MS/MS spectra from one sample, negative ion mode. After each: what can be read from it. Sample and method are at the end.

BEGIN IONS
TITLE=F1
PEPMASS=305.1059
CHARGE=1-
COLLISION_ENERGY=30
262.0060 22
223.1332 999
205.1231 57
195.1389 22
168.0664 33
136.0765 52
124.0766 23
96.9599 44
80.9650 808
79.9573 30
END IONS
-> Best ion formula, uncertain: C13H21O6S-. tR 3.8 min.
Peak assignments: 80.9650 HO3S- | 96.9599 HO4S- | 205.1231 C13H17O2- | 223.1332 C13H19O3-

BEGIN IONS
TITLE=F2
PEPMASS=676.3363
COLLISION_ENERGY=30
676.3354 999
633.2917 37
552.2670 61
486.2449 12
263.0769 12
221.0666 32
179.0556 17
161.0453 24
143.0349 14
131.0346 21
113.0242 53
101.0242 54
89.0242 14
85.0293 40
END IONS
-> No formula scored well. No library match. tR 3.8 min.

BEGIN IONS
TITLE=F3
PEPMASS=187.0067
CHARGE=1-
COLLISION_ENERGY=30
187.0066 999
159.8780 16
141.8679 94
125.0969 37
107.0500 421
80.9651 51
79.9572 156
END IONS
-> [M-H]- of C7H8O4S, probably p-Cresol sulfate, Cc1ccc(OS(=O)(=O)O)cc1. Class: Organic sulfuric acids and derivatives. tR 3.8 min.
Peak assignments: 80.9651 HO3S- | 107.0500 C7H7O- | 187.0066 C7H7O4S- (precursor)
Chance of each structure for C7H8O4S [M-H]-: 0.72 p-Cresol sulfate, Cc1ccc(OS(=O)(=O)O)cc1 | 0.05 o-cresol sulfate, Cc1ccccc1OS(=O)(=O)O | 0.23 none of these

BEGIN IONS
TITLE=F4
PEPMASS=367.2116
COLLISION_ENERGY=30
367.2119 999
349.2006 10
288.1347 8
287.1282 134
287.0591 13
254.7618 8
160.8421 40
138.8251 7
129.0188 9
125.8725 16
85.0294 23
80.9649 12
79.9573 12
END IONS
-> Best ion formula, uncertain: C20H31O6-. This ion alone may not settle the call. tR 3.8 min.
Peak assignments: 85.0294 C4H5O2- | 129.0188 C5H5O4- | 287.1282 C17H19O4- | 349.2006 C20H29O5- | 367.2119 C20H31O6- (precursor)

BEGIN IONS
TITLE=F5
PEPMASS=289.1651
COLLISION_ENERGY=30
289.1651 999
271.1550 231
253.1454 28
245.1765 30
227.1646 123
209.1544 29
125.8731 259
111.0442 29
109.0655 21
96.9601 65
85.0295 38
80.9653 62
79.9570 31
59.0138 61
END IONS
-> Composition C14H25O6-; not identified further. tR 3.8 min.
Peak assignments: 59.0138 C2H3O2- | 85.0295 C4H5O2- | 109.0655 C7H9O- | 111.0442 C6H7O2- | 209.1544 C13H21O2- | 227.1646 C13H23O3- | 271.1550 C14H23O5- | 289.1651 C14H25O6- (precursor)

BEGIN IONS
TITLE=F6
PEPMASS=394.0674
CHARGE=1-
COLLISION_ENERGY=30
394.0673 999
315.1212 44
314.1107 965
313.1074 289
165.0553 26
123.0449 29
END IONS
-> Composition C18H17O8S-; not identified further. The selected precursor is its M+1 isotope peak. tR 3.8 min.

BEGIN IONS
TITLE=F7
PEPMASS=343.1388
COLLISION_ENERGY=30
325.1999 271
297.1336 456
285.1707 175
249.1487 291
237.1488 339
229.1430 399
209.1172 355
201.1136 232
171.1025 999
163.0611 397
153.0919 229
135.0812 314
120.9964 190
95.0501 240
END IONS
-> Composition C16H23O8-; not identified further. This scan alone may not settle the call. tR 3.9 min.
Peak assignments: 95.0501 C6H7O- | 135.0812 C9H11O- | 153.0919 C9H13O2- | 163.0611 C6H11O5- | 171.1025 C9H15O3- | 201.1136 C10H17O4- | 209.1172 C12H17O3- | 237.1488 C14H21O3- | 297.1336 C15H21O6-

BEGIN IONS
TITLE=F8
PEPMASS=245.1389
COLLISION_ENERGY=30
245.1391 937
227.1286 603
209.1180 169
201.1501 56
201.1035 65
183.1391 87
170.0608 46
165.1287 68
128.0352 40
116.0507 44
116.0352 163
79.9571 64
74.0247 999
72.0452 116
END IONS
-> Ion C12H21O5-, likely [M-H]- of C12H22O5; structure open. tR 3.9 min.

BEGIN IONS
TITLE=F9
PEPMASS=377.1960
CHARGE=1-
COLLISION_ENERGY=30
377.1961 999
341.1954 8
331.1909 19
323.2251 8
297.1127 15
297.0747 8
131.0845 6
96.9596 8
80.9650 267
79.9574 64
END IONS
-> Best ion formula, uncertain: C21H29O6-. This ion alone may not settle the call. tR 4.0 min.

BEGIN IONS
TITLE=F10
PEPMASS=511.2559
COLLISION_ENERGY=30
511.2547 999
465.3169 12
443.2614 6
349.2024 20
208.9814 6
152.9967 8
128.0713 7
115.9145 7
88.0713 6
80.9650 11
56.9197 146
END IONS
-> Losses from the precursor: C6H10O5 to 349.2024. No formula scored well. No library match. tR 4.0 min.

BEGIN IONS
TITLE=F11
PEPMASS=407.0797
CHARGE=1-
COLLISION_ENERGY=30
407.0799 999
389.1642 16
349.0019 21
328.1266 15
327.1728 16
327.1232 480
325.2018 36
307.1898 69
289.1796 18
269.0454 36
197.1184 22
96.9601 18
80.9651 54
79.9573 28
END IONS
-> Losses from the precursor: SO3 to 327.1232. Candidate ion formulas, none certain: C19H19O8S- (score 0.77, explains 63%). Top candidate: [M-H]- of C19H20O8S. If C19H19O8S-: main product ions: 349.0019 C15H9O8S-, 327.1232 C19H19O5-, 269.0454 C15H9O5-, 80.9651 HO3S-. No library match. tR 4.1 min.

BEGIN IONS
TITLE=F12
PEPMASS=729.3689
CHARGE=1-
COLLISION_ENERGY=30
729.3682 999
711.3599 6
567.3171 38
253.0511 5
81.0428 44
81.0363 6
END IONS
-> Best ion formula, uncertain: C36H57O15-. tR 4.2 min.

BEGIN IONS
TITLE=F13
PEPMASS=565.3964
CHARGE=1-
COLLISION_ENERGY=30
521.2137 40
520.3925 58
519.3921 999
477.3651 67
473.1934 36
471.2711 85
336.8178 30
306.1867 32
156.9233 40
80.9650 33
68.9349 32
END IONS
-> Losses from the precursor: CH2O2 to 519.3921. Candidate ion formulas, none certain: C30H53N4O6- (score 0.29, explains 41%). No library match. tR 4.2 min.

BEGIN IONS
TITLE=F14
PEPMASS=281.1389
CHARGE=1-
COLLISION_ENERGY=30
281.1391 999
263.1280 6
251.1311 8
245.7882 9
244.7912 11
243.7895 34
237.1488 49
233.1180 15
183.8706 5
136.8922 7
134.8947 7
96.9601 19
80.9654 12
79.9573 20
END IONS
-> Best ion formula, uncertain: C15H21O5-. tR 4.3 min.

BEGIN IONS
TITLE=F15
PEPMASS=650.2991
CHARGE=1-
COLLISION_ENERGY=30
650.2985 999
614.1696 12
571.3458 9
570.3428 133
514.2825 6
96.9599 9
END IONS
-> Best ion formula, uncertain: C33H48NO10S-. tR 4.3 min.
Peak assignments: 96.9599 HO4S- | 514.2825 C26H44NO7S- | 570.3428 C33H48NO7- | 650.2985 C33H48NO10S- (precursor)

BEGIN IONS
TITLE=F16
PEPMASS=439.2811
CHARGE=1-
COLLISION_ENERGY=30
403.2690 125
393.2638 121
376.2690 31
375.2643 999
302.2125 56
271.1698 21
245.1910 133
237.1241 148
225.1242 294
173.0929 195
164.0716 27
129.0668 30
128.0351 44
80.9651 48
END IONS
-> Losses from the precursor: CH2O2 + H2O to 375.2643. Candidate ion formulas, none certain: C23H39N2O6- (score 0.34, explains 81%). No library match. tR 4.4 min.

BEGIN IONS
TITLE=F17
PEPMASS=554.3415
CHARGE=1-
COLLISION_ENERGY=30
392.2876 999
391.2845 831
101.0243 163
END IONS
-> Composition C30H49O9-; not identified further. The selected precursor is its M+1 isotope peak. The spectrum may be mixed. tR 4.4 min.

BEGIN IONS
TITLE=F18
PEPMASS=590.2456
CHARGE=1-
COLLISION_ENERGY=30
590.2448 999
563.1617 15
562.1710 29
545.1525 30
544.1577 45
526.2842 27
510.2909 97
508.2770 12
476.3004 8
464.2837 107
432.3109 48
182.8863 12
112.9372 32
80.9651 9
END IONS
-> Ion C27H44NO9S2-, likely [M-H]- of C27H45NO9S2; structure open. tR 4.4 min.

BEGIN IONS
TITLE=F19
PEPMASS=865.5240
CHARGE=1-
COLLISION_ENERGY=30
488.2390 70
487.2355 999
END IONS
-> Best ion formula, uncertain: C48H78ClO11-. This ion alone may not settle the call. tR 4.5 min.

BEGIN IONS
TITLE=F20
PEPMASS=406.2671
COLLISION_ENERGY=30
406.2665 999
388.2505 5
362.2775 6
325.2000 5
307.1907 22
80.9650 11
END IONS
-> Composition C24H37O5-; not identified further. The selected precursor is its M+1 isotope peak. tR 4.5 min.

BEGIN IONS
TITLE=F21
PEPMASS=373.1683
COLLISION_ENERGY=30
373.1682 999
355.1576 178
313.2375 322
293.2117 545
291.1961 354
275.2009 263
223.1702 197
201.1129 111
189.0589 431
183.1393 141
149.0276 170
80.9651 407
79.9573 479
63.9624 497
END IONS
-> Ion C18H29O6S-, likely [M-H]- of C18H30O6S; structure open. This scan alone may not settle the call. tR 4.5 min.
Peak assignments: 80.9651 HO3S- | 149.0276 C5H9O3S- | 183.1393 C11H19O2- | 189.0589 C8H13O3S- | 201.1129 C10H17O4- | 223.1702 C14H23O2- | 275.2009 C18H27O2- | 291.1961 C18H27O3- | 293.2117 C18H29O3- | 355.1576 C18H27O5S- | 373.1682 C18H29O6S- (precursor)

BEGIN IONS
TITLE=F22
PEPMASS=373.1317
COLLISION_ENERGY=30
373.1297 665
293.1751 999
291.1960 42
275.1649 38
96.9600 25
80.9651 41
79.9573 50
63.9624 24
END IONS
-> Losses from the precursor: SO3 to 293.1751. Candidate ion formulas, none certain: C17H25O7S- (score 0.77, explains 81%). Top candidate: [M-H]- of C17H26O7S. If C17H25O7S-: fragment formulas: 293.1751 C17H25O4-, 80.9651 HO3S-. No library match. tR 4.6 min.

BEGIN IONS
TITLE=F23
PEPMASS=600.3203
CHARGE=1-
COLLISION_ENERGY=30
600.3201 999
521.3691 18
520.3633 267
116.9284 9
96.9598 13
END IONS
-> Best ion formula, uncertain: C30H50NO9S-. tR 4.6 min.
Peak assignments: 96.9598 HO4S- | 520.3633 C30H50NO6- | 600.3201 C30H50NO9S- (precursor)

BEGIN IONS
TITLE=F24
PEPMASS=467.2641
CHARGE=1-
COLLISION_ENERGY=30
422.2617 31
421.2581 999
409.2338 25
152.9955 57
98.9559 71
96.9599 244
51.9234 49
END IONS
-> Best ion formula, uncertain: C25H39O8-. tR 5.0 min.
Peak assignments: 421.2581 C24H37O6-

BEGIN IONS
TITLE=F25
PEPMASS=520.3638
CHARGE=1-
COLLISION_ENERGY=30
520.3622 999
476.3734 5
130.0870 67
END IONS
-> Ion C30H50NO6-, likely [M-H]- of C30H51NO6; structure open. This scan alone may not settle the call. tR 5.0 min.
Peak assignments: 130.0870 C6H12NO2- | 476.3734 C29H50NO4- | 520.3622 C30H50NO6- (precursor)
Chance of each structure for C30H51NO6 [M-H]-: 0.30 CCC(C)C(NC(=O)CCC(C)C1CCC2C3CC(O)C4CC(O)CCC4(C)C3CC(O)C12C)C(=O)O | 0.09 Leucocholic acid, CC(C)CC(NC(=O)CCC(C)C1CCC2C3C(O)CC4CC(O)CCC4(C)C3CC(O)C12C)C(=O)O | 0.06 Ile-CA, CCC(C)C(NC(=O)CCC(C)C1CCC2C3C(O)CC4CC(O)CCC4(C)C3CC(O)C12C)C(=O)O | 0.55 none of these

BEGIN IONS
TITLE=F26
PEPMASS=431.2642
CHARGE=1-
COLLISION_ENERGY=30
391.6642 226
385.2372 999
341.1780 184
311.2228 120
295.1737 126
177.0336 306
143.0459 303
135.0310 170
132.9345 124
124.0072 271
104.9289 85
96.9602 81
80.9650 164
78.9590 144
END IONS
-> No formula scored well. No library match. tR 5.0 min.

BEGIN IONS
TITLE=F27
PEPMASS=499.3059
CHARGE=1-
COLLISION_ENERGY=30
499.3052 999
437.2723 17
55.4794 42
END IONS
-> Composition C30H43O6-; not identified further. This scan alone may not settle the call. tR 5.0 min.

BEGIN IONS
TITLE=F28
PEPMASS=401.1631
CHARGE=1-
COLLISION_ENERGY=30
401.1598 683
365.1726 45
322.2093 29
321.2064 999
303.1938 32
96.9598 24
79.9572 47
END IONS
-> Losses from the precursor: SO3 to 321.2064. Candidate ion formulas, none certain: C19H29O7S- (score 0.54, explains 55%). Top candidate: [M-H]- of C19H30O7S. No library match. tR 5.0 min.

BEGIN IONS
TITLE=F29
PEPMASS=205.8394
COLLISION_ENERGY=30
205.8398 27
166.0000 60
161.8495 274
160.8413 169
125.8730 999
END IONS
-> Likely inorganic or metal-containing ion. tR 5.3 min.

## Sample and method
Species: Mus musculus
Acquired on: Thermo Orbitrap Exploris 120
Preparation in this study: Ileal contents extracted with 80% methanol-water by vortex and ultrasonication at low temperature; ACQUITY UPLC HSS T3 column; Thermo Orbitrap Exploris 120, DDA, positive and negative HESI modes; QC injected periodically.
Sample: time: 8 weeks; extract: 80% methanol-water; material: ileal contents; treatment: saline control (gavage); strain: C57BL/6J; dose: 0 mg/kg
Data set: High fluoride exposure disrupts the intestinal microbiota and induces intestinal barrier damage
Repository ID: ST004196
